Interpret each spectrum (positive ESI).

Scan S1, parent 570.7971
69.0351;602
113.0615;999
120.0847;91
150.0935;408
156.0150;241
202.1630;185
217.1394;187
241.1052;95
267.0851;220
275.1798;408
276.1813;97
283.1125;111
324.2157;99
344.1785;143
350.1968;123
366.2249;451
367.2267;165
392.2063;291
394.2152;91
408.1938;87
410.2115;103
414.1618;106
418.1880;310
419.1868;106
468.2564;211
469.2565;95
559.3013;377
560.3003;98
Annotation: Low-mass fragments fit 113.0615 C6H9O2+, 69.0351 C4H5O+. Elutes at 5.3 min.

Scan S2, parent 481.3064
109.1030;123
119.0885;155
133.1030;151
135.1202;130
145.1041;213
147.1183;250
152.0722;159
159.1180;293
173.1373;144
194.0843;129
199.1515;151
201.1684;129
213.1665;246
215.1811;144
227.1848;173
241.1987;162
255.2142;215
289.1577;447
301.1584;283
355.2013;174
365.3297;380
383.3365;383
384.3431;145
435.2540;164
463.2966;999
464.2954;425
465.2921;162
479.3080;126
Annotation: Neutral losses: H2O to 463.2966. Low-mass fragments fit 159.1180 C12H15+, 152.0722 C8H10NO2+, 147.1183 C11H15+, 109.1030 C8H13+. Elutes at 5.5 min.

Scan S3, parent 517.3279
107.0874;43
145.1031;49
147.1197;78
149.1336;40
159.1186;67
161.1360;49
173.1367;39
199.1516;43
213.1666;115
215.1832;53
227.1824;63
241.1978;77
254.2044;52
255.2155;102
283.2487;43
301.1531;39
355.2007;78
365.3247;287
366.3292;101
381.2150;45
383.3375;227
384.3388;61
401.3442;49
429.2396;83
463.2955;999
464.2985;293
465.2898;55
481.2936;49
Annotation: Neutral losses: 3 H2O to 463.2955. Low-mass fragments fit 159.1186 C12H15+. Elutes at 5.5 min.

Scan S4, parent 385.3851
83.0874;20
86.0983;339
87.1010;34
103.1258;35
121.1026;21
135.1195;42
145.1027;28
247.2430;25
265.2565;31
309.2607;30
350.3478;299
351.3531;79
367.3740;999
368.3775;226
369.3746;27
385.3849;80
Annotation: Neutral losses: H2O to 367.3740, H2O + NH3 to 350.3478. Low-mass fragments fit 86.0983 C5H12N+. Possible markers: 86.0983 (leucine or isoleucine immonium). Elutes at 5.6 min.

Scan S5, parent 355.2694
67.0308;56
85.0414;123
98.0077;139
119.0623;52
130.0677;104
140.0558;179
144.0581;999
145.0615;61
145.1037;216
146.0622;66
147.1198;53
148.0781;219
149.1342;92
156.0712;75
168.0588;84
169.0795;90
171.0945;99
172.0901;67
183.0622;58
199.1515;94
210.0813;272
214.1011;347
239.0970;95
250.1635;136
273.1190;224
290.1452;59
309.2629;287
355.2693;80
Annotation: Neutral losses: CH2O2 to 309.2629. Low-mass fragments fit 149.1342 C11H17+, 85.0414 C3H5N2O+, 67.0308 C3H3N2+. Elutes at 5.6 min.

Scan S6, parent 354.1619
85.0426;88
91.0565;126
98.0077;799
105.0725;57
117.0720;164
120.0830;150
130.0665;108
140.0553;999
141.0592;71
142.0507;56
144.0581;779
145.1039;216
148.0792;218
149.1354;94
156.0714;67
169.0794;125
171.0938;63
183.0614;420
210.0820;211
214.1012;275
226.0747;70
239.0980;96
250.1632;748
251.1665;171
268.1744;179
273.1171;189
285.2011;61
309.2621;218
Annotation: Low-mass fragments fit 142.0507 C6H8NO3+, 130.0665 C9H8N+. Elutes at 5.7 min.

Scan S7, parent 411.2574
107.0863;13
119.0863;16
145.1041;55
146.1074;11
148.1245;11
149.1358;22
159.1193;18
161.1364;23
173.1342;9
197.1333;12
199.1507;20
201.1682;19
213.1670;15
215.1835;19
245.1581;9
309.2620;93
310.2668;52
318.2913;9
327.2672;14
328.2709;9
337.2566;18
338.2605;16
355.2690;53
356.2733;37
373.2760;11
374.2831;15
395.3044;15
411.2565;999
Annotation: Candidate ion formulas, none certain: C23H39O4S+ 0.14. Neutral losses: C2H2O3 to 337.2566. Low-mass fragments fit 173.1342 C13H17+, 119.0863 C9H11+, 107.0863 C8H11+. Elutes at 5.7 min.

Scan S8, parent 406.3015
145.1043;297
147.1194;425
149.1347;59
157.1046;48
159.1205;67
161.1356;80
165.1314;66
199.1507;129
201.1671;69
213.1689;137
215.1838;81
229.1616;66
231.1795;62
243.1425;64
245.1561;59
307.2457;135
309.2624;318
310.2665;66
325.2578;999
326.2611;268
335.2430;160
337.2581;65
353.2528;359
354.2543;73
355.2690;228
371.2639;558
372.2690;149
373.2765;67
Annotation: Candidate ion formulas, none certain: C21H44NO4S+ 0.12. Neutral losses: H2O + NH3 to 371.2639. Elutes at 5.7 min.

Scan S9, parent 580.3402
98.0081;103
117.0729;39
120.0826;28
140.0547;443 [C7H10NS+]
141.0577;44
142.0513;28
171.0976;645
172.1027;49
197.0786;999
198.0814;88
199.0740;34
250.1635;399 [C15H24NS+]
251.1659;78
268.1528;977
269.1561;182
270.1502;39
285.2008;358 [C15H29N2OS+]
286.2036;100
296.1476;323 [C19H22NS+]
297.1503;58
347.2178;27
375.2141;81
392.2397;112
393.2442;36
410.2499;180
411.2574;63
557.2915;28
580.3424;89
Annotation: Composition C32H46N5O3S+; not identified further. Class: Carboxylic acids and derivatives. Estimated probability 0.94. Elutes at 6.0 min.

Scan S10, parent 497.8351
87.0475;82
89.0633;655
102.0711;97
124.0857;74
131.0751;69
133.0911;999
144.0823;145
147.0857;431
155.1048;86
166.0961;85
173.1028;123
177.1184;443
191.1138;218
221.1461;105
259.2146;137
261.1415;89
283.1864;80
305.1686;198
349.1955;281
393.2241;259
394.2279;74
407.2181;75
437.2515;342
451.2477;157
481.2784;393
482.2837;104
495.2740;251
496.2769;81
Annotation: Low-mass fragments fit 173.1028 C6H13N4O2+, 144.0823 C10H10N+. Elutes at 6.2 min.

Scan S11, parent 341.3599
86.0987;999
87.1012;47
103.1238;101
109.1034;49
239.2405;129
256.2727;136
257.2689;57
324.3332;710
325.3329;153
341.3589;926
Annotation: Neutral losses: NH3 to 324.3332. Low-mass fragments fit 103.1238 C5H15N2+. Elutes at 6.3 min.

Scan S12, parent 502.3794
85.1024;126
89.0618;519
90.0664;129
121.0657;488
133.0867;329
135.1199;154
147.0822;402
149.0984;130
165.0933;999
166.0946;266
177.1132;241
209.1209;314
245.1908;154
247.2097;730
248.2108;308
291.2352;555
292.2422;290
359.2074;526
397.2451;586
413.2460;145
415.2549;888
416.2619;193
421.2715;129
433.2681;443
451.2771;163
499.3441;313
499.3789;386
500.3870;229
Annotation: Ion formula probably C27H52NO7+. This scan alone may not settle the call. Much of the strong signal is not assigned to this ion. Elutes at 6.9 min.

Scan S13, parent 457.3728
95.0876;113
107.0866;83 [C8H11+]
109.1030;73 [C8H13+]
119.0880;116
121.1023;166 [C9H13+]
133.1031;139 [C10H13+]
135.1191;227
147.1195;108
149.1343;85 [C11H17+]
153.0927;129 [C9H13O2+]
161.1342;137 [C12H17+]
163.1508;143
167.1090;66
175.1494;82 [C13H19+]
177.1660;86 [C13H21+]
189.1656;334 [C14H21+]
190.1712;53
191.1814;999 [C14H23+]
192.1856;172
203.1818;961 [C15H23+]
204.1851;146
205.1970;195 [C15H25+]
217.1979;65 [C16H25+]
221.1929;64 [C15H25O+]
231.2154;68
249.1865;247 [C16H25O2+]
393.3537;66 [C29H45+ (loss of CH2O2 + H2O)]
439.3643;72
Annotation: Tentatively Oleanolic acid, CC1(C)CCC2(C(=O)O)CCC3(C)C(=CCC4C5(C)CCC(O)C(C)(C)C5CCC43C)C2C1 or a related isomer (C30H48O3, [M+H]+). Class: Prenol lipids. Estimated probability 0.69. Elutes at 7.6 min.
Possible structures for C30H48O3 [M+H]+ (probability): Oleanolic acid, CC1(C)CCC2(C(=O)O)CCC3(C)C(=CCC4C5(C)CCC(O)C(C)(C)C5CCC43C)C2C1 21%; Ursolic acid, CC1CCC2(C(=O)O)CCC3(C)C(=CCC4C5(C)CCC(O)C(C)(C)C5CCC43C)C2C1C 12%; Katonic acid, CC1(C(=O)O)CCC2(C)CCC3(C)C(=CCC4C5(C)CCC(O)C(C)(C)C5CCC43C)C2C1 7%; Ursolic acid (Malol), CC1CC(C(=O)O)C2CCC3(C)C(=CCC4C5(C)CCC(O)C(C)(C)C5CCC43C)C2C1C 5%; Oleanolic Acid (Caryophyllin), CC1(C)CC(C(=O)O)C2CCC3(C)C(=CCC4C5(C)CCC(O)C(C)(C)C5CCC43C)C2C1 5%; none of these 50%

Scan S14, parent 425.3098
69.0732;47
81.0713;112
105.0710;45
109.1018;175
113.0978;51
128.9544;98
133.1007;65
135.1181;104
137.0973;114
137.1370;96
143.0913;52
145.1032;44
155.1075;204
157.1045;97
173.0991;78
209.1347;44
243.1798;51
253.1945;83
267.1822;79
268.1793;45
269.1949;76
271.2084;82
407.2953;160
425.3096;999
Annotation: Low-mass fragments fit 135.1181 C10H15+, 113.0978 C7H13O+, 109.1018 C8H13+, 105.0710 C8H9+, 81.0713 C6H9+. Elutes at 7.8 min.

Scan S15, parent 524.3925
69.0676;57
109.1037;188
119.0849;68 [C9H11+]
121.1031;98 [C9H13+]
133.1036;134
135.1182;185 [C10H15+]
142.0276;999 [C2H9NO4P+]
147.1183;360 [C11H15+]
149.1348;220
159.1190;88 [C12H15+]
161.1342;384 [C12H17+]
162.1397;56
163.1535;87
175.1495;307 [C13H19+]
189.1674;82
201.1647;96 [C15H21+]
215.1819;216 [C16H23+]
217.1974;66 [C16H25+]
229.1971;86 [C17H25+]
243.2116;124 [C18H27+]
247.2439;123 [C18H31+]
259.2468;53
273.2617;129
301.2882;78 [C22H37+]
383.3715;852 [C28H47+ (loss of C2H8NO4P)]
384.3707;232
385.3725;58
522.3095;58
Annotation: Ion C30H55NO4P+, likely [M+H]+ of C30H54NO4P; structure open. Class: Steroids and steroid derivatives. Estimated probability 0.79. Elutes at 8.3 min.
Possible structures for C30H54NO4P [M+H]+ (probability): CC(C)C(C)CCC(C)C1CCC2C3CC=C4CC(OP(=O)(O)OCCN)CCC4(C)C3CCC12C (in silico) 15%; none of these 85%

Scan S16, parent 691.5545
128.0726;35
136.0793;43
147.1168;64 [C11H15+]
159.1158;39
209.1340;39
213.1665;54 [C16H21+]
227.1444;35
245.1577;65
255.2093;48
256.2178;41
259.1737;49
283.2626;37
337.2556;121 [C24H33O+]
355.2671;999 [C24H35O2+]
356.2690;397
357.2742;33
373.2761;157 [C24H37O3+]
374.2813;41
670.5714;48
674.5659;48
675.5710;47
676.5671;59
678.5908;264
Annotation: Ion C42H75O7+, likely [M+H]+ of C42H74O7; structure open. Estimated probability 0.81. Elutes at 8.9 min.
Possible structures for C42H74O7 [M+H]+ (probability): CCCCCCC(O)CCCCCCCCCCC(=O)OC1CCC2(C)C(C1)CC(O)C1C2CC(O)C2(C)C(C(C)CCC(=O)O)CCC12 (in silico) 17%; CCCCCCC(CCCCCCCCCCC(=O)O)OC(=O)CCC(C)C1CCC2C3C(O)CC4CC(O)CCC4(C)C3CC(O)C12C (in silico) 4%; none of these 79%

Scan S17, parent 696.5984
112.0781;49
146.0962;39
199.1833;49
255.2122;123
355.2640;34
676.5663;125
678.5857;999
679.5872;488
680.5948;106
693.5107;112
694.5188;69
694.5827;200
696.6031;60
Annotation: Likely inorganic or metal-containing ion. Estimated probability 0.80. Elutes at 9.0 min.

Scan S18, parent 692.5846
135.1177;72 [C10H15+]
147.1153;82
158.0832;147 [C7H12NO3+]
161.1350;83
175.1464;72
201.1654;194 [C15H21+]
211.1504;67 [C16H19+]
215.1831;171
229.1973;109 [C17H25+]
243.1785;69
243.2113;133 [C18H27+]
281.2504;134 [C18H33O2+]
283.2568;57
299.2589;140 [C18H35O3+]
304.1935;59 [C18H26NO3+]
311.2700;55
318.2110;91
321.2433;571 [C20H33O3+]
322.2469;66
323.2561;91
339.2701;372 [C24H35O+]
340.2714;76
357.2823;661 [C24H37O2+]
358.2853;128
397.2680;70
414.3029;999
415.3072;328
678.5889;126
Annotation: Ion formula probably C42H78NO6+. Estimated probability 0.57. Elutes at 9.6 min.

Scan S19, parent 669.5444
106.0516;210 [C3H8NO3+]
145.0619;955 [C5H9N2O3+]
163.0718;164 [C5H11N2O4+]
233.2284;168 [C17H29+]
251.2345;305
280.2665;653 [C18H34NO+]
295.2931;156
298.2753;202 [C18H36NO2+]
308.2586;999 [C19H34NO2+]
309.2646;160
322.2768;317 [C20H36NO2+]
326.2712;192 [C19H36NO3+]
395.2920;617 [C22H39N2O4+]
409.3057;263
413.3013;399 [C22H41N2O5+]
414.3047;198
427.3078;166 [C24H43O6+]
599.4542;178
629.3743;593
648.4387;184
651.5292;202 [C38H71N2O6+ (loss of H2O)]
666.6241;504
667.4868;245
667.6341;216
Annotation: Ion C38H73N2O7+, likely [M+H]+ of C38H72N2O7; structure open. Class: Carboxylic acids and derivatives. Estimated probability 0.96. Elutes at 10.3 min.
Possible structures for C38H72N2O7 [M+H]+ (probability): CCCCCCCCCCCCCCCC(=O)OC(CCCCCCCC)CCCCCCCC(=O)NCC(=O)NC(CO)C(=O)O 20%; CC(C)CCCCCCCCCCCCC(=O)OC(CCCCCCCCCCCC(C)C)CC(=O)NCC(=O)NC(CO)C(=O)O (in silico) 11%; CCCCCCCCCCCCCCC(=O)OC(CCCCCCCCC)CCCCCCCC(=O)NCC(=O)NC(CO)C(=O)O 6%; none of these 63%

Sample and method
Sample origin: Homo sapiens
MS platform: maXis
Preparation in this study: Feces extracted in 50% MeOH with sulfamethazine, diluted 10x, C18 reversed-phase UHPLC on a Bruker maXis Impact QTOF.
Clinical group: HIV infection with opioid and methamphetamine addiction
Method: C18 RP-UHPLC, Bruker maXis Impact
Material: feces
Treatment: with buffer
Extract: 50% methanol
Study: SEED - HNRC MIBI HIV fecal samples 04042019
